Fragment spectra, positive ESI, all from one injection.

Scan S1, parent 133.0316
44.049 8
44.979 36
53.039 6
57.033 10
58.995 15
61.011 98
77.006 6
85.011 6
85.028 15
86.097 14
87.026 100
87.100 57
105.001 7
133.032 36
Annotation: Precursor loses CH2O2 to 87.026. Fragments with one fitting formula: 85.028 C4H5O2+, 57.033 C3H5O+, 53.039 C4H5+. The spectrum may be mixed. RT 430 s. CE 50.

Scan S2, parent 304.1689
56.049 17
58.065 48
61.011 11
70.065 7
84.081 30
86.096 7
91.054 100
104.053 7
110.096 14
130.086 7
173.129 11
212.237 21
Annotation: Formula candidates: C13H26N3O3S+ (score 0.69, explains 86%); C21H22NO+ (score 0.31, explains 64%). If right, neutral C13H25N3O3S, [M+H]+. Under C13H26N3O3S+: main product ions: 173.129 C8H17N2O2+, 130.086 C6H12NO2+, 110.096 C7H12N+, 104.053 C4H10NS+, 91.054 C7H7+, 86.096 C5H12N+, 84.081 C5H10N+, 70.065 C4H8N+, 61.011 C2H5S+, 58.065 C3H8N+, 56.049 C3H6N+. The spectrum may be mixed. RT 430 s. CE 50.

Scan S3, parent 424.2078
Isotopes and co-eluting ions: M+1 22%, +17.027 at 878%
84.045 8 C4H6NO+
86.096 38 C5H12N+
91.054 14 C7H7+
119.049 10 C8H7O+
136.076 100 C8H10NO+
249.161 5 C14H21N2O2+
265.119 5
Annotation: [M+H]+ of C20H29N3O7; a weak lead is Tyr-Ile-Glu, CCC(C)C(NC(=O)C(N)Cc1ccc(O)cc1)C(=O)NC(CCC(=O)O)C(=O)O or something close to it. Class: Polypeptides. RT 429 s. CE 50.
Candidates for C20H29N3O7 [M+H]+, with the chance of each: Tyr-Leu-Glu, CC(C)CC(NC(=O)C(N)Cc1ccc(O)cc1)C(=O)NC(CCC(=O)O)C(=O)O (30%) | Tyr-Ile-Glu, CCC(C)C(NC(=O)C(N)Cc1ccc(O)cc1)C(=O)NC(CCC(=O)O)C(=O)O (5%) | Tyr-Glu-Leu, CC(C)CC(NC(=O)C(CCC(=O)O)NC(=O)C(N)Cc1ccc(O)cc1)C(=O)O (3%) | none of these (62%)

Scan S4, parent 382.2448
72.081 27 C4H10N+
74.060 10 C3H8NO+
86.096 16 C5H12N+
101.071 11 C4H9N2O+
110.071 100 C5H8N3+
128.107 7 C7H14NO+
136.076 18 C8H10NO+
166.061 10 C7H8N3O2+
173.128 36 C8H17N2O2+
178.134 14 C10H16N3+
223.156 7 C11H19N4O+
234.124 9 C12H16N3O2+
251.151 16 C12H19N4O2+
269.160 11 C12H21N4O3+
Annotation: [M+H]+ of C18H31N5O4; a weak lead is CCC(C)C(N)C(=O)NC(Cc1cnc[nH]1)C(=O)NC(CC(C)C)C(=O)O or something close to it. Class: Polypeptides. The spectrum may be mixed. RT 431 s. CE 50.

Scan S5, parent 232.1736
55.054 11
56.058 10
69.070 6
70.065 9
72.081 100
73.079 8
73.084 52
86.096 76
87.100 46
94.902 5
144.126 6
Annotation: [M+H]+ of C11H22N2O3; a weak lead is ValylIsoleucine, CCC(C)C(NC(=O)C(N)C(C)C)C(=O)O or something close to it. Class: Carboxylic acids and derivatives. The selected precursor is its M+1 isotope peak. RT 430 s. CE 50.

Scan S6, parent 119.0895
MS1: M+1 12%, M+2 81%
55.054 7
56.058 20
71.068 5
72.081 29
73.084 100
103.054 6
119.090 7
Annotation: Precursor loses CH2O2 to 73.084. RT 430 s. CE 50.

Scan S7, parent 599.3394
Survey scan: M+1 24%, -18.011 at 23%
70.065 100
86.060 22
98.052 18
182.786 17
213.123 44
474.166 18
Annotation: Fragments with one fitting formula: 86.060 C4H8NO+, 70.065 C4H8N+. RT 431 s. CE 50.

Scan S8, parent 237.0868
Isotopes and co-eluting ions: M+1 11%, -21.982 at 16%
74.024 7 C2H4NO2+
110.072 12
120.081 21 C8H10N+
128.050 10 C9H6N+
146.060 100 C9H8NO+ (loss of C2H5NO3)
Annotation: [M+H]+ of C11H12N2O4; a weak lead is 3-(3-hydroxy-2-oxo-2,3-dihydro-1H-indol-3-yl)-alanine, NC(CC1(O)C(=O)Nc2ccccc21)C(=O)O or something close to it. RT 431 s. CE 50.
Candidates for C11H12N2O4 [M+H]+, with the chance of each: 3-(3-hydroxy-2-oxo-2,3-dihydro-1H-indol-3-yl)-alanine, NC(CC1(O)C(=O)Nc2ccccc21)C(=O)O (40%) | none of these (60%)

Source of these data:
Organism: Escherichia coli
Mass spectrometer: Thermo Orbitrap Exploris 240
Time: 2 h
Dose: 4x MIC
Material: culture supernatant
Strain: clinical isolate
Title: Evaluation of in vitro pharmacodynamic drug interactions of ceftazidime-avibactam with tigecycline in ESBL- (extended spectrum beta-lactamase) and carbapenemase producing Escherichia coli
